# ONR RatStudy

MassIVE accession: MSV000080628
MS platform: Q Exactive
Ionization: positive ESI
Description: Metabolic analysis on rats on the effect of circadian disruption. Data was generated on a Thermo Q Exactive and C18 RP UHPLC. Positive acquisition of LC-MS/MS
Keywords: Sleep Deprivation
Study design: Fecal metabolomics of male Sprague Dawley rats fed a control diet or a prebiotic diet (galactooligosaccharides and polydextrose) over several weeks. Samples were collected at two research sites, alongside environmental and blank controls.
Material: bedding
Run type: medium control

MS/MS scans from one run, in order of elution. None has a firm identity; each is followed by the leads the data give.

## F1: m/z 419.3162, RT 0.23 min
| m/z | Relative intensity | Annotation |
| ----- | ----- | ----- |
| 396.889 | 6 |  |
| 390.918 | 7 |  |
| 389.923 | 6 |  |
| 276.939 | 6 |  |
| 273.239 | 5 |  |
| 252.936 | 5 |  |
| 250.939 | 9 |  |
| 234.961 | 6 |  |
| 232.929 | 32 |  |
| 149.023 | 77 | C8H5O3+ |
| 93.950 | 4 |  |
| 85.101 | 60 | C6H13+ |
| 84.960 | 9 |  |
| 71.086 | 100 | C5H11+ |
| 57.070 | 47 | C4H9+ |
ID: Ion C26H43O4+, likely [M+H]+ of C26H42O4; structure open. Class: Benzene and substituted derivatives.
Candidates for C26H42O4 [M+H]+, with the chance of each: Diisononyl phthalate, CC(C)CCCCCCOC(=O)c1ccccc1C(=O)OCCCCCCC(C)C, p=30%; Bis(3,5,5-trimethylhexyl) phthalate, CC(CCOC(=O)c1ccccc1C(=O)OCCC(C)CC(C)(C)C)CC(C)(C)C, p=5%; bis(2,4-dimethylheptyl) benzene-1,2-dicarboxylate, CCCC(C)CC(C)COC(=O)c1ccccc1C(=O)OCC(C)CC(C)CCC, p=3%; something else, p=62%

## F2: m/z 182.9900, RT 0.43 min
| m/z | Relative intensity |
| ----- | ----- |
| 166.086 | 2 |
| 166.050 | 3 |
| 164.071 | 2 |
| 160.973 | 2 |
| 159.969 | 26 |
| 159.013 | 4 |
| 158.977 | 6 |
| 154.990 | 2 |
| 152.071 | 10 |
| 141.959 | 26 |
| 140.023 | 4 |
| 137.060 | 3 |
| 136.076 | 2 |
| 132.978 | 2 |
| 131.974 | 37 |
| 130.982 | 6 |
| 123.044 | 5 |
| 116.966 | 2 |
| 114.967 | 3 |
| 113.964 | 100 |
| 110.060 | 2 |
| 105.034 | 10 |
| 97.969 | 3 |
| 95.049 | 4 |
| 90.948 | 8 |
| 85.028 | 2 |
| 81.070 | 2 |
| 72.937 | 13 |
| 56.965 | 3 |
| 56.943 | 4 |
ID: Likely inorganic or metal-containing ion.

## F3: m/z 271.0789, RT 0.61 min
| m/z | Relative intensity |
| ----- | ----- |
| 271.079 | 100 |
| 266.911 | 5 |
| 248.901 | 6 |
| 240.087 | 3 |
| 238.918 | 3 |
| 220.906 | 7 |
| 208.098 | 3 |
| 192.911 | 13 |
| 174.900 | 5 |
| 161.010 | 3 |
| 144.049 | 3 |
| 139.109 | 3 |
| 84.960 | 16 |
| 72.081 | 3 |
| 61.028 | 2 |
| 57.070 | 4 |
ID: Best ion formula, uncertain: C11H12N4NaO3+. This ion alone may not settle the call.

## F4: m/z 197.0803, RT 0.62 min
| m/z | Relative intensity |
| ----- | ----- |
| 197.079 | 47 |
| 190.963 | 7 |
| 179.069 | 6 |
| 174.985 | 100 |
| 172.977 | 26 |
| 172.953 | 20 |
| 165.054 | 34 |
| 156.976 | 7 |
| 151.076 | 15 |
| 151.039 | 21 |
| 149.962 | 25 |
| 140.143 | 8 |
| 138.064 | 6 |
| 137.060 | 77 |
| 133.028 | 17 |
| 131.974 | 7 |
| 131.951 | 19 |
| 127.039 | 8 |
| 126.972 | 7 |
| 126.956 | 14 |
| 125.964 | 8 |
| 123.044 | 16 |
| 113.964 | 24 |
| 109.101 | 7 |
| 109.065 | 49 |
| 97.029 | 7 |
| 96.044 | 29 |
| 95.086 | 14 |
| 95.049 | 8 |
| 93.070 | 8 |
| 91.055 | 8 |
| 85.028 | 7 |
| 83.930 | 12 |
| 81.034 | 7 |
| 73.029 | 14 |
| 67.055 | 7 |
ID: Best ion formula, uncertain: C10H13O4+. A better scan would help confirm this.

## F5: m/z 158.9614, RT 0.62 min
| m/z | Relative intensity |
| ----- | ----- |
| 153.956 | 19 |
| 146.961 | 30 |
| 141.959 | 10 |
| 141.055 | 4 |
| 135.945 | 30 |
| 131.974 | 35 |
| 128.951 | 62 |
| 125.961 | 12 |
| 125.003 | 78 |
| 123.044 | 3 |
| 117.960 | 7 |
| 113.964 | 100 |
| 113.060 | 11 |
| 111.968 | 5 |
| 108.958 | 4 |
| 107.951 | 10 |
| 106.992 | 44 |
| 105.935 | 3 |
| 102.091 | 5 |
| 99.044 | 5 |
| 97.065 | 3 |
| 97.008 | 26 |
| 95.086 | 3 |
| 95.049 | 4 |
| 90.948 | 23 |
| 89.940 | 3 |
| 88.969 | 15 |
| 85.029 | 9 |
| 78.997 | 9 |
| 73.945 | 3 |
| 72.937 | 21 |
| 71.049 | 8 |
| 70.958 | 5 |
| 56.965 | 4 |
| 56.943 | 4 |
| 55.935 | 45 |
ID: Likely inorganic or metal-containing ion.

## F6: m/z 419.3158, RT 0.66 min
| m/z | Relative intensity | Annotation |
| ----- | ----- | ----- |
| 350.896 | 5 |  |
| 150.026 | 6 |  |
| 149.023 | 94 | C8H5O3+ |
| 140.067 | 5 |  |
| 90.977 | 7 |  |
| 85.101 | 68 | C6H13+ |
| 72.089 | 5 |  |
| 71.086 | 100 | C5H11+ |
| 69.927 | 4 |  |
| 57.070 | 57 | C4H9+ |
ID: Ion C26H43O4+, likely [M+H]+ of C26H42O4; structure open. Class: Benzene and substituted derivatives.
Candidates for C26H42O4 [M+H]+, with the chance of each: Diisononyl phthalate, CC(C)CCCCCCOC(=O)c1ccccc1C(=O)OCCCCCCC(C)C, p=30%; Bis(3,5,5-trimethylhexyl) phthalate, CC(CCOC(=O)c1ccccc1C(=O)OCCC(C)CC(C)(C)C)CC(C)(C)C, p=5%; bis(2,4-dimethylheptyl) benzene-1,2-dicarboxylate, CCCC(C)CC(C)COC(=O)c1ccccc1C(=O)OCC(C)CC(C)CCC, p=3%; something else, p=62%

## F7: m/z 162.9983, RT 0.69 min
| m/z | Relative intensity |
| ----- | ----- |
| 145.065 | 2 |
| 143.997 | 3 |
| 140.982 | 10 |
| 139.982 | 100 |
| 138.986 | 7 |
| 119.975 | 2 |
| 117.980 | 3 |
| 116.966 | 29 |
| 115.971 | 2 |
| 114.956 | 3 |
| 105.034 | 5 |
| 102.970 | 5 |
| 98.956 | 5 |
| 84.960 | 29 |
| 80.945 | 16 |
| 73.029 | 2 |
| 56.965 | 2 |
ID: Likely inorganic or metal-containing ion.

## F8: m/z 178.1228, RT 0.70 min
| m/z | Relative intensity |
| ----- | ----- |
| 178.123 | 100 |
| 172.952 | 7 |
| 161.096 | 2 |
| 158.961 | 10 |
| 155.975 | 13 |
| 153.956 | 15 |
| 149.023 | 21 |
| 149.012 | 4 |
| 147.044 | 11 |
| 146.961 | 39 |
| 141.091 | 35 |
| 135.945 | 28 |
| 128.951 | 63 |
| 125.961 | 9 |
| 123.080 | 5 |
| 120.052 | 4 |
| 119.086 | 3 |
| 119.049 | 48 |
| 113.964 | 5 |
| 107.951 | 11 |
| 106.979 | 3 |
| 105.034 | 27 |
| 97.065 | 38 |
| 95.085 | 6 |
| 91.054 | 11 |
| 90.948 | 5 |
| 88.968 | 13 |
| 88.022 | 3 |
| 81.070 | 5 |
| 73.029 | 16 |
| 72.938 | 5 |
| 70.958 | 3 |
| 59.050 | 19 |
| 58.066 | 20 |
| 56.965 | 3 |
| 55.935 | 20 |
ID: Composition C11H16NO+; not identified further. Much of the strong signal is not assigned to this ion.
